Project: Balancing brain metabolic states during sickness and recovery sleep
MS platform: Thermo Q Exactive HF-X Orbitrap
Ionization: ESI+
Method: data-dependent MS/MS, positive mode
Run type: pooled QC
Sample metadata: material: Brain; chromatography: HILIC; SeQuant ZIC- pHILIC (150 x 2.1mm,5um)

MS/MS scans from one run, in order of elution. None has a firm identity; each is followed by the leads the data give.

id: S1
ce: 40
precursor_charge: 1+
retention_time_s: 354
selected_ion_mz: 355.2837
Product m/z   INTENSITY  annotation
    57.0700          93     C4H9+
    67.0542          14     C5H7+
    71.0854          29    C5H11+
    73.0467          41
    81.0698          19     C6H9+
    85.1011          12    C6H13+
    91.0573          39
    95.0853          20    C7H11+
   107.1376           4
   109.1010           9    C8H13+
   116.0674           5
   127.1118          30   C8H15O+
   137.1333           6
   155.1428          26  C10H19O+
   221.8404           4
   268.9776          19
   285.0094          33
   355.2828         100 C21H39O4+ precursor
END
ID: Tentative composition C21H39O4+.

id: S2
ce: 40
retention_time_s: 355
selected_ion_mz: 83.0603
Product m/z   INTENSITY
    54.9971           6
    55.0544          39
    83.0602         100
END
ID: The ion is C4H7N2+. This scan alone may not settle the call.

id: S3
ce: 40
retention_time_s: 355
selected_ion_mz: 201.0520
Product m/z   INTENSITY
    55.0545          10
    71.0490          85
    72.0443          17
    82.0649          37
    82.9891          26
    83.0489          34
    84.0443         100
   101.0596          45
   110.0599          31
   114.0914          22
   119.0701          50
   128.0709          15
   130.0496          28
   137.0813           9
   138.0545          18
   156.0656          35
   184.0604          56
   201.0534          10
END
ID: Tentative composition C5H14O6P+. This spectrum alone may not be enough to confirm it. Much of the strong signal is not assigned to this ion. The spectrum may be mixed.

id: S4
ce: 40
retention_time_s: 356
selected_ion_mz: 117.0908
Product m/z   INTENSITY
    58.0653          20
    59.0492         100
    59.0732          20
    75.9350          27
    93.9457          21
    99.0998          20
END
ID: Possibly a dimer of the ion at 59.0492. By mass alone: 59.0492 C3H7O+, 58.0653 C3H8N+. No confident formula. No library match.

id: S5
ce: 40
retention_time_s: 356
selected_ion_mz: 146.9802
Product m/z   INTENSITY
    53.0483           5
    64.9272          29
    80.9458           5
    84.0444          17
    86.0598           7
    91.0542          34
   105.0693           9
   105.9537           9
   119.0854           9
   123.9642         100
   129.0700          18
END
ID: Reads as inorganic or metal-containing ion. This scan alone may not settle the call. The spectrum may be mixed.

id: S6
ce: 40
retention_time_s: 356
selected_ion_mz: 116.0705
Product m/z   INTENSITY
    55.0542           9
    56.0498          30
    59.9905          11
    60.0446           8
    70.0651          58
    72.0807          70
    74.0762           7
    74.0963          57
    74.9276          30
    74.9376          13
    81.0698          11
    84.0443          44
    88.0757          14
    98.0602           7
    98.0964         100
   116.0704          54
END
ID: The ion is C5H10NO2+. May be an in-source fragment. The spectrum may be mixed.

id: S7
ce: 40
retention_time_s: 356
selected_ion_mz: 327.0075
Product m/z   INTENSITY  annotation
    57.0700          70     C4H9+
    67.0541           5     C5H7+
    85.0210           3
    93.0696           3
    93.0892           3
    98.9840         100
   109.1013           6    C8H13+
   127.1118          29 C8H15O+ loss of CH4Cl3O3P
   152.0620           3
   174.9917          17
   226.2176           4
   229.2568           4
   253.9355           4
END
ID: Tentative composition C9H19Cl3O4P+.

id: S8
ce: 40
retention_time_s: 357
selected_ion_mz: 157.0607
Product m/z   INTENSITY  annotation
    74.9274           6
    82.0524           6
    83.0602          10 C4H7N2+ loss of C2H2O3
   111.0552         100 C5H7N2O+ loss of CH2O2
   113.1071           8
   115.9540           9
   115.9640           5
   133.9645           6
   157.0607          39 C6H9N2O3+ precursor
END
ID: Ion C6H9N2O3+, likely [M+H]+ of C6H8N2O3; structure open. This scan alone may not settle the call.
Possible structures for C6H8N2O3 [M+H]+ (probability): 0.47 O=C(O)C(O)Cc1c[nH]cn1; 0.53 other

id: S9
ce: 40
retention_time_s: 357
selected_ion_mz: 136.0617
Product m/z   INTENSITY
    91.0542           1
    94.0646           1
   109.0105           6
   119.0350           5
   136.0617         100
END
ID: The ion is C5H6N5+. The spectrum may be mixed.

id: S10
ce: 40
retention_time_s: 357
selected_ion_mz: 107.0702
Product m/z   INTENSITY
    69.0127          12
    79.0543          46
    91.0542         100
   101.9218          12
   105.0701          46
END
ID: Tentative composition C4H11O3+. This scan alone may not settle the call. Much of the strong signal is not assigned to this ion.

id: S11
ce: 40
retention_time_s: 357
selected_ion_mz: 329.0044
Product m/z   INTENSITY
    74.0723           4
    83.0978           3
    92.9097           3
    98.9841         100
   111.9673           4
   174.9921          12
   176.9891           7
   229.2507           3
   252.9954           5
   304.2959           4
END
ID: Tentative composition C9H19Cl3O4P+. What was isolated is the M+2 isotope of that ion.

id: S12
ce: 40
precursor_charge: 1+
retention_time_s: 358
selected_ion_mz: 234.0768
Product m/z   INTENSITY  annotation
    83.0492           3 C5H7O+ loss of C2H10NNaO3S
    84.0442           2
   111.0441           9 C6H7O2+ loss of CH10NNaO2S
   112.0732          15 C4H11NNaO+ loss of C3H6O3S
   130.0495          11 C5H8NO3+ loss of C2H9NaOS
   144.9929          68 C3H6NaO3S+ loss of C4H11NO
   155.0701          10
   172.0600           3
   173.0808          13
   189.0866           6
   217.1068          30
   234.0766         100 C7H17NNaO4S+ precursor
END
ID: Ion C7H17NNaO4S+, likely [M+Na]+ of C7H17NO4S; structure open.
Possible structures for C7H17NO4S [M+Na]+ (probability): 0.34 C[N+](C)(CCO)CCCS(=O)(=O)[O-]; 0.66 other

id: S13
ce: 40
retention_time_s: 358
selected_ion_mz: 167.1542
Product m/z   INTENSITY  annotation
    81.0700           1 C6H9+ loss of C4H10N2
    93.0702           2 C7H9+ loss of C3H10N2
    98.0964           2 C6H12N+ loss of C4H7N
   107.0851           4 C8H11+ loss of C2H8N2
   109.0648           2
   121.0843           2
   121.1008           2 C9H13+ loss of CH6N2
   124.0875           4
   125.0707           2
   125.0902           4
   126.1276           3 C8H16N+ loss of C2H3N
   138.1150           2
   139.1225           5 C8H15N2+ loss of C2H4
   149.0232           2
   149.0705           2
   149.0959           2
   150.0545           2
   167.1542         100 C10H19N2+ precursor
END
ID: Tentative composition C10H19N2+.

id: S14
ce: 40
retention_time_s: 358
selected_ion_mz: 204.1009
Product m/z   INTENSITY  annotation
    60.0809          10
    85.0283         100 C4H5O2+ loss of C8H9N
   144.1019           4
   145.0494          13
END
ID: Tentative composition C12H14NO2+. The spectrum may be mixed.

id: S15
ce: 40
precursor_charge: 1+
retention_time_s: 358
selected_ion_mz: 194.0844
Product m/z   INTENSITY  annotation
    71.0730          18
    72.0764          11
    72.0806          80 C4H10N+ loss of C3H6O3S
    73.0840          83
    89.0596         100 C4H9O2+ loss of C3H7NOS
    93.0699           9 C7H9+ loss of H7NO3S
   117.9596          11
   123.0108          45 C3H7O3S+ loss of C4H9N
   124.0150          35
   133.0861          26 C6H13O3+ loss of CH3NS
   136.0472          16
   148.0840          24
   149.0237          23
   163.0738          15
   187.9344           7
END
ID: Tentative composition C7H16NO3S+.

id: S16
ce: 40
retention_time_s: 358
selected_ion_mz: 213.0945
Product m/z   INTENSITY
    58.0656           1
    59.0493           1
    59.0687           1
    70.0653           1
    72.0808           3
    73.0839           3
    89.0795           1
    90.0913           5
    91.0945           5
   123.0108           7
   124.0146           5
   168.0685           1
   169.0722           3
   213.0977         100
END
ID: By mass alone: 90.0913 C4H12NO+, 59.0493 C3H7O+, 58.0656 C3H8N+. No confident formula. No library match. The spectrum may be mixed.

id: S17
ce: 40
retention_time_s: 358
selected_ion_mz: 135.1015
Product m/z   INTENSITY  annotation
    56.9279          18
    59.0491          59 C3H7O+ loss of C3H8O2
    73.0648         100 C4H9O+ loss of C2H6O2
    89.0597          36 C4H9O2+ loss of C2H6O
END
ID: Tentatively Diglyme, COCCOCCOC (C6H14O3, [M+H]+).
Possible structures for C6H14O3 [M+H]+ (probability): 0.54 Diglyme, COCCOCCOC; 0.06 1,2,6-Hexanetriol, OCCCCC(O)CO; 0.05 2-(2-Ethoxyethoxy)ethanol, CCOCCOCCO; 0.35 other

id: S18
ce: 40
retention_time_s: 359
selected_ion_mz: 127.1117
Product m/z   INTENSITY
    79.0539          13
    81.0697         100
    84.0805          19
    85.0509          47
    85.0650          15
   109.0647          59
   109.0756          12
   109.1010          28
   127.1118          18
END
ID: Losses from the precursor: C2H6O to 81.0697. By mass alone: 109.1010 C8H13+, 85.0650 C5H9O+, 84.0805 C5H10N+, 81.0697 C6H9+. Possible markers: 84.0805 (lysine or pipecolate immonium). No confident formula. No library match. The spectrum may be mixed.

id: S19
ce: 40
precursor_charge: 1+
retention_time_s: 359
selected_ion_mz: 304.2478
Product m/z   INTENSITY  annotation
    69.0698          75     C5H9+
    91.0542          12     C7H7+
   111.1167         100 C8H15+ loss of C8H19NO4
   199.1691          31 C12H23O2+ loss of C4H11NO2
END
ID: Likely 2,2,4-Trimethyl-1,3-pentadienol diisobutyrate, CC(C)C(=O)OCC(C)(C)C(OC(=O)C(C)C)C(C)C or a close isomer (C16H30O4, [M+NH4]+).
Possible structures for C16H30O4 [M+NH4]+ (probability): 0.45 2,2,4-Trimethyl-1,3-pentadienol diisobutyrate, CC(C)C(=O)OCC(C)(C)C(OC(=O)C(C)C)C(C)C; 0.55 other

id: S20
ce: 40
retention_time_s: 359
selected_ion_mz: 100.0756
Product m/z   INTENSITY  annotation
    51.9276           1
    55.0543           2 C4H7+ loss of CH3NO
    58.0289           3 C2H4NO+ loss of C3H6
    63.0926           1
    69.0332           2 C4H5O+ loss of CH5N
    72.0442           3 C3H6NO+ loss of C2H4
    78.0806           1
    82.0650           2 C5H8N+ loss of H2O
    83.0488           2 C5H7O+ loss of NH3
    83.0854           2
    98.0143           1
   100.0755         100 C5H10NO+ precursor
END
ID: Ion C5H10NO+, likely [M+H]+ of C5H9NO; structure open.

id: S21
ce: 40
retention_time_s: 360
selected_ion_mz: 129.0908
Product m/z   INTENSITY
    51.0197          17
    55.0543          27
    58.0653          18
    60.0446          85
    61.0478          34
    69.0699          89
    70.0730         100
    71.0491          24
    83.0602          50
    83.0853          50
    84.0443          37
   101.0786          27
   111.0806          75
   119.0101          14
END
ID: Ion C7H13O2+, likely [M+H]+ of C7H12O2; structure open. The spectrum may be mixed.

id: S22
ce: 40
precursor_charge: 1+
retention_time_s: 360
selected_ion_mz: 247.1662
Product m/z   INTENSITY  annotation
   124.0868         100 C6H10N3+ loss of C6H9N3
   148.0864           5 C8H10N3+ loss of C4H9N3
END
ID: Tentative composition C12H19N6+.

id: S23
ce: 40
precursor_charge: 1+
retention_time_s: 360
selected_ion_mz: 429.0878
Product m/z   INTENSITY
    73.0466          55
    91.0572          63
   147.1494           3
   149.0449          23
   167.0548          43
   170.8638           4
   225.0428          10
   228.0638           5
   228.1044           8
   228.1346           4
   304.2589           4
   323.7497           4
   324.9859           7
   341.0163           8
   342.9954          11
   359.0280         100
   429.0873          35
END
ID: Reads as siloxane background ion.

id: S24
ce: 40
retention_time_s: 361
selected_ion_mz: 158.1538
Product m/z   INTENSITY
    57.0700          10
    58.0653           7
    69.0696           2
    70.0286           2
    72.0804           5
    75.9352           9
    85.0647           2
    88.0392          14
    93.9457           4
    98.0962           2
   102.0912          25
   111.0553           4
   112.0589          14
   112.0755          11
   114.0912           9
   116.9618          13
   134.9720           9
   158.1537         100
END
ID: Tentative composition C9H20NO+. The spectrum may be mixed.

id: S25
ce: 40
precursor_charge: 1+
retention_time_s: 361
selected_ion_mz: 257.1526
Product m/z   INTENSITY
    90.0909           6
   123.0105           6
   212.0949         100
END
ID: Losses from the precursor: C2H7N to 212.0949. By mass alone: 90.0909 C4H12NO+. No confident formula. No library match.
